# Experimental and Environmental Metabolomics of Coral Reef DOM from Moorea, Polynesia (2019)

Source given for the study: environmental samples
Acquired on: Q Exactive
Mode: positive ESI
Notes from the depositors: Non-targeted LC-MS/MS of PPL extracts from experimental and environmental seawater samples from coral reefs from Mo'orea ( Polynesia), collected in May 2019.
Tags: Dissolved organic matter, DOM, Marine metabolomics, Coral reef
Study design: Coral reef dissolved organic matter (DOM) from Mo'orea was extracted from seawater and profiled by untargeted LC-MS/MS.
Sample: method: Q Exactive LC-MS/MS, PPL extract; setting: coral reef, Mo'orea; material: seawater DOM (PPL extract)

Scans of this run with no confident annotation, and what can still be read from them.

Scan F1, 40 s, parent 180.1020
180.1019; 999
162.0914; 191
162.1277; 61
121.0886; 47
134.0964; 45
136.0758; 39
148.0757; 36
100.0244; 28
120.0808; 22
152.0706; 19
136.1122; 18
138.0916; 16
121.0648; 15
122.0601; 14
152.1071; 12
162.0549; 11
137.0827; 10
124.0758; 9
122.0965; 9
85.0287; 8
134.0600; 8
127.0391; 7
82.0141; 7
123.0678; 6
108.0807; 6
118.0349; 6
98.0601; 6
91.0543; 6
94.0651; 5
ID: C10H14NO2+; most likely C10H13NO2 as [M+H]+. No structure assigned.
Peak formulas, by exact mass: 85.0287 = C4H5O2+ (C6H9N lost); 120.0808 = C8H10N+ (C2H4O2 lost); 121.0648 = C8H9O+ (C2H5NO lost); 121.0886 = C8H11N+•; 122.0601 = C7H8NO+ (C3H6O lost); 122.0965 = C8H12N+ (C2H2O2 lost); 124.0758 = C7H10NO+ (C3H4O lost); 134.0964 = C9H12N+ (CH2O2 lost); 136.0758 = C8H10NO+ (C2H4O lost); 136.1122 = C9H14N+ (CO2 lost); 138.0916 = C8H12NO+ (C2H2O lost); 148.0757 = C9H10NO+ (CH4O lost); 152.0706 = C8H10NO2+ (C2H4 lost); 152.1071 = C9H14NO+ (CO lost); 162.0914 = C10H12NO+ (H2O lost); 180.1019 = C10H14NO2+ precursor
Chance of each structure for C10H13NO2 [M+H]+: fusaric acid, CCCCc1ccc(C(=O)O)nc1 (10%); 3-(5-ethyl-2-pyridinyl)propanoic acid, CCc1ccc(CCC(=O)O)nc1 (4%); something else (86%)

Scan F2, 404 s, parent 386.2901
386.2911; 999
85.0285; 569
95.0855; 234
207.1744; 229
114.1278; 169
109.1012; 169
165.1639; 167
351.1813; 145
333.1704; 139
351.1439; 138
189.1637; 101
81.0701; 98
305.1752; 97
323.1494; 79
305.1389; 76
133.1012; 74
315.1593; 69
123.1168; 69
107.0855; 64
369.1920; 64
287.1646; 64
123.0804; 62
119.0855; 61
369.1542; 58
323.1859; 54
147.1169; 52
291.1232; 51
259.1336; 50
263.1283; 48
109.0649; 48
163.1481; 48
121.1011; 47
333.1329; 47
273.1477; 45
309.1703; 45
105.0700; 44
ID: A weak lead: CAR 14:1;O, C21H39NO5, [M+H]+.
Peak formulas, by exact mass: 81.0701 = C6H9+; 85.0285 = C4H5O2+; 95.0855 = C7H11+; 105.0700 = C8H9+; 107.0855 = C8H11+; 109.0649 = C7H9O+; 109.1012 = C8H13+; 114.1278 = C7H16N+; 119.0855 = C9H11+; 121.1011 = C9H13+; 123.0804 = C8H11O+; 123.1168 = C9H15+; 133.1012 = C10H13+; 147.1169 = C11H15+; 163.1481 = C12H19+; 165.1639 = C12H21+; 189.1637 = C14H21+; 207.1744 = C14H23O+; 386.2911 = C21H40NO5+ precursor

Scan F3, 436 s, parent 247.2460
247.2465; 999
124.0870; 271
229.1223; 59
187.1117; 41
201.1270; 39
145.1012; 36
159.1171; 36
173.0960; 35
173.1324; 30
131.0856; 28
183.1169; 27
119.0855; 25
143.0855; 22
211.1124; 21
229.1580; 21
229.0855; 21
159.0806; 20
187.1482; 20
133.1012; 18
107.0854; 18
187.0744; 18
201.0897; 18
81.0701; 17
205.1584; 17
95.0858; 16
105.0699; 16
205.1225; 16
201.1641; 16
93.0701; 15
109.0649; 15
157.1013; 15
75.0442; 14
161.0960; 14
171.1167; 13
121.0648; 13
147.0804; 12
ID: Formula: undetermined. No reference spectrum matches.

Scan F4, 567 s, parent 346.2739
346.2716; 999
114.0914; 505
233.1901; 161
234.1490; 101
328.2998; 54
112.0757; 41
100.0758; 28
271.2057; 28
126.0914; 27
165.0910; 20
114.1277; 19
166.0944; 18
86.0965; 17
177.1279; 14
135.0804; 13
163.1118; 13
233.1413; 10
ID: Candidate ion formulas, none certain: C22H36NO2+ 0.80. If right, neutral C22H35NO2, [M+H]+. Under C22H36NO2+: fragment formulas: 271.2057 C19H27O+, 234.1490 C14H20NO2+, 233.1901 C16H25O+, 126.0914 C7H12NO+, 114.0914 C6H12NO+, 112.0757 C6H10NO+, 100.0758 C5H10NO+. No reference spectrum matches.
